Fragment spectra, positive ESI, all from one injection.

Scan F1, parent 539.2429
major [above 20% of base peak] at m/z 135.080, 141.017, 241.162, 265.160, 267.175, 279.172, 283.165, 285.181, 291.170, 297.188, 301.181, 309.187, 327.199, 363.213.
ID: Precursor loses C6H8O6 to 363.213. Formula: undetermined. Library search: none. RT = 201 s

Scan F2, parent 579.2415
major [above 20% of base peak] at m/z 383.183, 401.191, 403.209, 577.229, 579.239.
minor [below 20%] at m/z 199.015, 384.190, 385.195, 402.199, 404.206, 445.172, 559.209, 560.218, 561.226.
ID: Tentative composition C27H40NaO12+. Estimated probability 0.59. RT = 202 s.
Peaks: 383.183 = C21H28NaO5+; 385.195 = C21H30NaO5+; 401.191 = C21H30NaO6+; 403.209 = C21H32NaO6+; 445.172 = C20H29O11+; 561.226 = C27H38NaO11+ loss of H2O; 579.239 = C27H40NaO12+ (precursor)

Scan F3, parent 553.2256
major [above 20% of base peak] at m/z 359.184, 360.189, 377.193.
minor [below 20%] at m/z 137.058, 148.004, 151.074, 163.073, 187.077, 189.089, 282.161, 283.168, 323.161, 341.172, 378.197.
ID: Tentative composition C27H37O12+. Estimated probability 0.64. RT = 209 s.
Ranked candidates for C27H36O12 [M+H]+: CC12C=C(OC3OC(C(=O)O)C(O)C(O)C3O)C(=O)C=C1CCC1C2C(O)CC2(C)C1CCC2(O)C(=O)CO 0.40; other 0.60
Peaks: 137.058 = C8H9O2+; 151.074 = C9H11O2+; 187.077 = C12H11O2+; 189.089 = C12H13O2+; 283.168 = C19H23O2+; 323.161 = C21H23O3+; 341.172 = C21H25O4+; 359.184 = C21H27O5+; 377.193 = C21H29O6+

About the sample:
Source given for the study: animalia
Instrument: maXis
Preparation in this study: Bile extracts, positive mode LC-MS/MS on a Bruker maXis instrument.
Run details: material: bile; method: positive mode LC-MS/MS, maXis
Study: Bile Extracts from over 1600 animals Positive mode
